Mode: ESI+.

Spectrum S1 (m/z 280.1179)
70.066: 0.30 <C4H8N+>
81.034: 0.07 <C5H5O+ (C9H13NO4 lost)>
86.097: 0.07 <C5H12N+ (C9H6O5 lost)>
97.066: 0.15 <C6H9O+ (C8H9NO4 lost)>
120.081: 0.08 <C8H10N+ (C6H8O5 lost)>
156.139: 1.00
160.052: 0.09
166.123: 0.35 <C10H16NO+ (C4H2O4 lost)>
178.051: 0.07 <C9H8NO3+ (C5H10O2 lost)>
185.130: 0.07
192.103: 0.07 <C11H14NO2+ (C3H4O3 lost)>
194.118: 0.10 <C11H16NO2+ (C3H2O3 lost)>
234.113: 0.49 <C13H16NO3+ (CH2O2 lost)>
262.108: 0.07 <C14H16NO4+ (H2O lost)>
-> Likely formula C14H17NO5 ([M+H]+, ion C14H18NO5+). Likely class: Carboxylic acids and derivatives. RT = 9.6 min

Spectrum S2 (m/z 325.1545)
69.071: 0.07 <C5H9+>
70.066: 0.07 <C4H8N+>
81.034: 0.89 <C5H5O+>
86.097: 0.22 <C5H12N+>
177.103: 0.11 <C10H13N2O+ (C9H8O2 lost)>
180.122: 0.09
195.113: 0.14 <C10H15N2O2+ (C9H6O lost)>
201.055: 0.08 <C12H9O3+ (C7H12N2 lost)>
255.113: 0.11
265.087: 0.12 <C17H13O3+ (C2H8N2 lost)>
293.083: 0.11
307.102: 0.14
307.208: 0.07
325.156: 1.00 <C19H21N2O3+ precursor>
-> Tentative composition C19H21N2O3+. Another ion of the same compound would help confirm this. RT = 9.6 min

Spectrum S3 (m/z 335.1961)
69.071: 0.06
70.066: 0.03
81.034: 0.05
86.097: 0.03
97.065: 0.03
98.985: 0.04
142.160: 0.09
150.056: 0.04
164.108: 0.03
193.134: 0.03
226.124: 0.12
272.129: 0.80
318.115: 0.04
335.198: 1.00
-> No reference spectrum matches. Tentative formulas, best first: C18H27N2O4+, score 0.46. Small ions: 142.160 C9H20N+, 81.034 C5H5O+, 69.071 C5H9+. RT = 9.6 min

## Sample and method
Source given for the study: cereal vinegar sediment (food)
MS platform: Q Exactive HF-X
Preparation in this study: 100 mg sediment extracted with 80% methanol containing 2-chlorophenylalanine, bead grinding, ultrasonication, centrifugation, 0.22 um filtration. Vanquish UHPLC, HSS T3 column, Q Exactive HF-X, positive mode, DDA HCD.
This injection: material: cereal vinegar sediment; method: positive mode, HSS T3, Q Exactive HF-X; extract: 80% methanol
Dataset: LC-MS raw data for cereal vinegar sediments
Tags: cereal vinegar sediment, LC-MS
Repository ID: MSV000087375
